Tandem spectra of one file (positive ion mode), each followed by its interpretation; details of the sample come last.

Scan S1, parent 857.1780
picco 177.0542 int. 4
picco 273.0389 int. 7 "C14H9O6+"
picco 285.0392 int. 76 "C15H9O6+"
picco 315.0494 int. 80
picco 325.0688 int. 4
picco 339.0496 int. 100
picco 339.0911 int. 5
picco 341.1126 int. 8
picco 351.0493 int. 24
picco 353.0656 int. 4
picco 363.0486 int. 3
picco 369.0596 int. 71
picco 373.1391 int. 27
picco 381.0595 int. 50
picco 399.0706 int. 42
picco 405.0801 int. 3
picco 417.0810 int. 54
picco 435.0889 int. 14
picco 558.4370 int. 3
picco 575.1614 int. 4
picco 645.2533 int. 5
picco 677.2800 int. 6
Assignment: Best ion formula, uncertain: C37H38NaO22+. This ion alone may not settle the call. (p = 0.52). RT 4.5 min.

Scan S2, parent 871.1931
picco 177.0542 int. 2
picco 287.0546 int. 3
picco 299.0546 int. 81 "C16H11O6+"
picco 311.0544 int. 3
picco 325.0337 int. 2
picco 325.0702 int. 4
picco 327.0480 int. 2
picco 329.0651 int. 72
picco 339.0860 int. 4
picco 353.0649 int. 100
picco 365.0653 int. 17
picco 367.0798 int. 4
picco 369.0632 int. 1
picco 377.0646 int. 11
picco 383.0754 int. 50
picco 395.0751 int. 40
picco 405.0810 int. 2
picco 413.0861 int. 46
picco 431.0968 int. 56
picco 449.1068 int. 8
picco 587.1739 int. 1
picco 779.4741 int. 1
Assignment: Best ion formula, uncertain: C38H40NaO22+. This ion alone may not settle the call. (p = 0.58). RT 4.6 min.

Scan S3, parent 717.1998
picco 82.9062 int. 4
picco 143.8594 int. 2
picco 151.0381 int. 3
picco 167.0316 int. 5 "C6H8NaO4+"
picco 177.0558 int. 3
picco 288.8277 int. 3
picco 304.0771 int. 3
picco 323.0908 int. 15
picco 334.8595 int. 4
picco 361.0501 int. 3
picco 361.0873 int. 15 "C25H13O3+"
picco 379.0994 int. 100 "C16H20NaO9+"
picco 387.1182 int. 8
picco 438.3771 int. 3
picco 441.2729 int. 4
picco 550.0317 int. 3
picco 559.3951 int. 3
picco 670.4269 int. 4
picco 717.1993 int. 85 "C32H38NaO17+ (precursor)"
Assignment: [M+Na]+ of C32H38O17; a weak lead is COc1cc(C=CC(=O)OCC2OC(CO)(OC3OC(CO)C(O)C(OC(=O)C=Cc4ccc(O)c(OC)c4)C3O)C(O)C2O)ccc1O or something close to it. Class: Cinnamic acids and derivatives. (p = 0.52). RT 4.7 min.
Possible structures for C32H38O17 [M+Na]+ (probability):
Securoside A, COc1cc(C=CC(=O)OCC2OC(OC3(CO)OC(CO)C(O)C3OC(=O)C=Cc3ccc(O)c(OC)c3)C(O)C(O)C2O)ccc1O: 0.13
COc1cc(C=CC(=O)OCC2OC(CO)(OC3OC(CO)C(O)C(OC(=O)C=Cc4ccc(O)c(OC)c4)C3O)C(O)C2O)ccc1O: 0.03
none of these: 0.84

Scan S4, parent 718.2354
picco 81.0340 int. 1
picco 97.0290 int. 2
picco 109.0285 int. 2
picco 125.0598 int. 1
picco 127.0388 int. 2
picco 151.0388 int. 100 "C8H7O3+"
picco 169.0493 int. 23 "C8H9O4+"
picco 181.0493 int. 1
picco 295.0807 int. 16 "C14H15O7+"
picco 313.0913 int. 11 "C14H17O8+"
Assignment: Best ion formula, uncertain: C34H40NO16+. (p = 0.71). RT 4.8 min.

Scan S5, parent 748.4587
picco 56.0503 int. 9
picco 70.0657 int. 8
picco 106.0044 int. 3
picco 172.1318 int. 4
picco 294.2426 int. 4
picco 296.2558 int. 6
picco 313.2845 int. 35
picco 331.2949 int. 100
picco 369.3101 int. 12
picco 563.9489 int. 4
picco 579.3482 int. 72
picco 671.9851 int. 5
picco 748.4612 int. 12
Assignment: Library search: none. No formula scored well. By mass alone: 70.0657 C4H8N+, 56.0503 C3H6N+. RT 5.0 min.

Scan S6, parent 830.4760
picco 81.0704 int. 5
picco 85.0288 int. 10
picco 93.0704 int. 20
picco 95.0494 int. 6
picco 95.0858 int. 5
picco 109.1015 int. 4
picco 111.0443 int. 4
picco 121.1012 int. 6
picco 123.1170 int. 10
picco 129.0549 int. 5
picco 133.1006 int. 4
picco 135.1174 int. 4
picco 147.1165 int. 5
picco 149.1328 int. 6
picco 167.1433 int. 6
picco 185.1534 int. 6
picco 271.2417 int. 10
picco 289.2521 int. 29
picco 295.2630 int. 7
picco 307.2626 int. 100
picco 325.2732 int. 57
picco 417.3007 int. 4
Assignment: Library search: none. No formula scored well. By mass alone: 167.1433 C11H19O+, 149.1328 C11H17+, 129.0549 C6H9O3+, 123.1170 C9H15+, 121.1012 C9H13+, 95.0494 C6H7O+, 93.0704 C7H9+, 85.0288 C4H5O2+, 81.0704 C6H9+. RT 5.0 min.

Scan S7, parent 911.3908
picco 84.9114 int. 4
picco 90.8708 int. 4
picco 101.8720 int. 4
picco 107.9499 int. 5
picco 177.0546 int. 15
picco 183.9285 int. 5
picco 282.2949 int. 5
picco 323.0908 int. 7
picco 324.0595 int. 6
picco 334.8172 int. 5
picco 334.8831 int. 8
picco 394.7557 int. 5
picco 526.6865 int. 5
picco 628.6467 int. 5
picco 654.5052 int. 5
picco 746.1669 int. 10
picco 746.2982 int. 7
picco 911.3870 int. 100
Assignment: Best ion formula, uncertain: C42H64NaO20+. This ion alone may not settle the call. RT 5.0 min.

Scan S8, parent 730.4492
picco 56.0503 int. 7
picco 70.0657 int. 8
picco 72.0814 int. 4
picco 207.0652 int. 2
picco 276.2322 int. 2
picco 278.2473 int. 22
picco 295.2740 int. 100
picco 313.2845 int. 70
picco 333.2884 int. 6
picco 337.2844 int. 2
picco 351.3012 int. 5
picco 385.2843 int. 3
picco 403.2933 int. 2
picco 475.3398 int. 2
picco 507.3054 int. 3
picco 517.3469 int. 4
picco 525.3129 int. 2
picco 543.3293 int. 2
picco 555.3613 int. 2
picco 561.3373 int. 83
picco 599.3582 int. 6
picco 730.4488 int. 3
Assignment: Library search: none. No formula scored well. By mass alone: 70.0657 C4H8N+, 56.0503 C3H6N+. RT 5.1 min.

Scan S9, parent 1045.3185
picco 117.0335 int. 1
picco 145.0282 int. 11 "C9H5O2+"
picco 175.0389 int. 5 "C10H7O3+"
picco 177.0544 int. 100 "C10H9O3+"
picco 207.0648 int. 47 "C11H11O4+"
picco 351.1068 int. 2
picco 369.1173 int. 2
Assignment: Best ion formula, uncertain: C49H57O25+. (p = 0.57). RT 5.4 min.

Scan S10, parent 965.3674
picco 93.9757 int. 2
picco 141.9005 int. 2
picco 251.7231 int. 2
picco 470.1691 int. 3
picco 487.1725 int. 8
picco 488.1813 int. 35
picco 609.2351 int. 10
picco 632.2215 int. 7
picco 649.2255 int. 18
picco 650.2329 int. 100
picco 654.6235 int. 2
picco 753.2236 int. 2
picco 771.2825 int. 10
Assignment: Best ion formula, uncertain: C46H61O22+. This ion alone may not settle the call. RT 5.4 min.

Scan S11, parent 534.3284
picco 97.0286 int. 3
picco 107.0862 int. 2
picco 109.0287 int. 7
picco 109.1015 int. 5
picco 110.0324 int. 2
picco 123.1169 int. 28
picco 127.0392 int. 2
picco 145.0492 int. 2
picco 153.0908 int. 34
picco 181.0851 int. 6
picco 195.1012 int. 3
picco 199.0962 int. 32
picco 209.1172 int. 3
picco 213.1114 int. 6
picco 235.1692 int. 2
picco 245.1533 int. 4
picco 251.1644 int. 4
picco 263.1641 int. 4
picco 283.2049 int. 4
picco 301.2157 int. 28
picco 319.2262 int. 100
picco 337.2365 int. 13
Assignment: Best ion formula, uncertain: C26H48NO10+. Much of the strong signal is not assigned to this ion. RT 5.4 min.

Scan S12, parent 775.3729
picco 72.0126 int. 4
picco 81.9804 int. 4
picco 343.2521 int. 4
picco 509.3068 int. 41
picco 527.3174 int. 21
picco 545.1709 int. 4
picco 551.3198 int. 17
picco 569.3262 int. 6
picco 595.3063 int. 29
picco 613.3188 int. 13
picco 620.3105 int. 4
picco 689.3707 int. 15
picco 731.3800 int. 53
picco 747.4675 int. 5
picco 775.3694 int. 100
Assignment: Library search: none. No formula scored well. Mass differences fit C3H2O3 to 689.3707, C6H10O5 to 613.3188. RT 5.4 min.

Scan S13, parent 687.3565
picco 82.9096 int. 4
picco 183.8314 int. 4
picco 190.2336 int. 3
picco 207.0644 int. 5 "C11H11O4+"
picco 252.9502 int. 3
picco 258.7153 int. 3
picco 285.0062 int. 4 "C5H10NaO12+"
picco 317.2454 int. 5 "C19H34NaO2+"
picco 334.8791 int. 4
picco 334.9129 int. 5
picco 349.1091 int. 14
picco 361.2299 int. 5
picco 587.2540 int. 4
picco 643.3651 int. 52 "C31H56NaO12+"
picco 670.3624 int. 5
picco 687.3547 int. 100 "C32H56NaO14+ (precursor)"
Assignment: Best ion formula, uncertain: C32H56NaO14+. This ion alone may not settle the call. (p = 0.69). RT 5.5 min.

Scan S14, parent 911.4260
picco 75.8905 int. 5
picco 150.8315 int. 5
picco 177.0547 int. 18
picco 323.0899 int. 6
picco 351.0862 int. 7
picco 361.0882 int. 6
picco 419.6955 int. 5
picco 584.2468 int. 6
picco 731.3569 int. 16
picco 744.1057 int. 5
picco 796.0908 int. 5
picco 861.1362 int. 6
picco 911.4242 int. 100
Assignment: Best ion formula, uncertain: C43H68NaO19+. This ion alone may not settle the call. RT 5.5 min.

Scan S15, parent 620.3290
picco 109.1013 int. 8 "C8H13+"
picco 123.1168 int. 34 "C9H15+"
picco 135.0798 int. 3
picco 153.0909 int. 46 "C9H13O2+"
picco 177.0915 int. 3
picco 181.0854 int. 6 "C10H13O3+"
picco 195.1025 int. 5 "C11H15O3+"
picco 197.1162 int. 3
picco 199.0961 int. 35 "C10H15O4+"
picco 209.1172 int. 4 "C12H17O3+"
picco 213.1112 int. 8 "C11H17O4+"
picco 235.1690 int. 3
picco 245.1539 int. 3
picco 251.1630 int. 5
picco 263.1648 int. 4
picco 301.2162 int. 34 "C20H29O2+"
picco 319.2266 int. 100 "C20H31O3+"
picco 334.8959 int. 4
picco 334.9315 int. 5
picco 337.2351 int. 7
picco 451.4268 int. 3
picco 504.0952 int. 3
Assignment: Best ion formula, uncertain: C29H50NO13+. (p = 0.78). RT 5.6 min.

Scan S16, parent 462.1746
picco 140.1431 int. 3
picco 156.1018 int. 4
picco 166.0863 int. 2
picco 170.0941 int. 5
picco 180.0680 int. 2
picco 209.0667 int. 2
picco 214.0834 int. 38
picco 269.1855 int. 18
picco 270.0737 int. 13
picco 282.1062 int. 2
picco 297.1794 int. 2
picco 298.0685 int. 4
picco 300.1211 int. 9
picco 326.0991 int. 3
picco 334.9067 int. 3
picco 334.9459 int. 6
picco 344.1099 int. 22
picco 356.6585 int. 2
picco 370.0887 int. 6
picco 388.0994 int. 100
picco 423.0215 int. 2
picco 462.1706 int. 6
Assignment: Best ion formula, uncertain: C23H28NO9+. This scan alone may not settle the call. RT 5.8 min.

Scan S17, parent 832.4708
picco 85.0289 int. 37 "C4H5O2+"
picco 97.0287 int. 9 "C5H5O2+"
picco 127.0390 int. 20 "C6H7O3+"
picco 135.0439 int. 12 "C8H7O2+"
picco 135.1171 int. 7 "C10H15+"
picco 145.0495 int. 55 "C6H9O4+"
picco 163.0598 int. 21 "C6H11O5+"
picco 173.9209 int. 6
picco 273.2561 int. 9
picco 325.1129 int. 7 "C12H21O10+"
picco 334.9481 int. 18
picco 427.3196 int. 45 "C28H43O3+"
picco 437.3076 int. 8
picco 455.3157 int. 100 "C29H43O4+"
picco 539.7783 int. 7
picco 670.3698 int. 10
picco 759.0363 int. 7
Assignment: Best ion formula, uncertain: C41H70NO16+. (p = 0.70). RT 5.9 min.

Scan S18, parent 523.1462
picco 111.8501 int. 3
picco 271.7606 int. 3
picco 273.0391 int. 11 "C14H9O6+"
picco 303.0495 int. 24 "C15H11O7+"
picco 327.0481 int. 12
picco 333.8429 int. 3
picco 334.9690 int. 14
picco 351.0493 int. 6
picco 361.0903 int. 5 "C18H17O8+"
picco 369.0605 int. 11
picco 373.0912 int. 100 "C19H17O8+"
picco 385.0897 int. 7
picco 403.1018 int. 87 "C20H19O9+"
picco 427.1019 int. 76 "C22H19O9+"
picco 436.4604 int. 3
picco 439.1017 int. 12 "C23H19O9+"
picco 441.1169 int. 4
picco 451.1014 int. 17 "C24H19O9+"
picco 457.1115 int. 23 "C23H21O10+"
picco 469.1123 int. 35 "C24H21O10+"
picco 487.1223 int. 33 "C24H23O11+"
picco 505.1335 int. 18 "C24H25O12+"
Assignment: Likely formula C24H26O13 ([M+H]+, ion C24H27O13+). (p = 0.81). RT 6.0 min.

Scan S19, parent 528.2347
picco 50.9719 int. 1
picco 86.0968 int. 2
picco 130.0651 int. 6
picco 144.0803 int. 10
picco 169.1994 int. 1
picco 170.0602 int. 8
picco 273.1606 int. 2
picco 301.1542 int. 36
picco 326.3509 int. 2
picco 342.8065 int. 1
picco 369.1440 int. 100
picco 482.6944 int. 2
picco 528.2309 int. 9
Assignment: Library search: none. Ranked ion formulas (unconfirmed): C27H34N3O8+, score 0.10. By mass alone: 144.0803 C10H10N+, 130.0651 C9H8N+. RT 6.7 min.

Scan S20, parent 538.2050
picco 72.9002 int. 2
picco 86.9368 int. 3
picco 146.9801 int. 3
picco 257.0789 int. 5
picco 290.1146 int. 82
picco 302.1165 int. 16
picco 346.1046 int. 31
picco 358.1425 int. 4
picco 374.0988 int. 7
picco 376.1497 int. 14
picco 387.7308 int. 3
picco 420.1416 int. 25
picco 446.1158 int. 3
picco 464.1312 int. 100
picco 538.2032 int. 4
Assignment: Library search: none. Ranked ion formulas (unconfirmed): C27H33NNaO9+, score 0.52. The first would be C27H33NO9 as [M+Na]+. Under C27H33NNaO9+: assigned ions: 464.1312 C23H23NNaO8+, 420.1416 C22H23NNaO6+, 374.0988 C20H17NNaO5+, 358.1425 C21H21NNaO3+, 346.1046 C19H17NNaO4+, 290.1146 C17H17NNaO2+, 257.0789 C13H14NaO4+. RT 7.0 min.

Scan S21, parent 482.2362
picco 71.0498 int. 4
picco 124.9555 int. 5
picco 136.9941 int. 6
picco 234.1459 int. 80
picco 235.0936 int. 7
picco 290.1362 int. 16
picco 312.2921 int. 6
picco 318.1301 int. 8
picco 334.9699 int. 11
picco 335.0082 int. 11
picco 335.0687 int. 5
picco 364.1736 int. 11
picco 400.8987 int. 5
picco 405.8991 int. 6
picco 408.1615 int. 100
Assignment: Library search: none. Ranked ion formulas (unconfirmed): C22H37NNaO9+, score 0.44. RT 7.0 min.

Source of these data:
Species: Iris germanica
Instrument: Orbitrap Fusion
Study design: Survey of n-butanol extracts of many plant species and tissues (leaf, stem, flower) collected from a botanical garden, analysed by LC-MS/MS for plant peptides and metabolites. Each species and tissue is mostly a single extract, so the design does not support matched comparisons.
Sample metadata: material: leaf; setting: botanical garden, adult live plants
Title: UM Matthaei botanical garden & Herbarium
Keywords: Plant peptides
MassIVE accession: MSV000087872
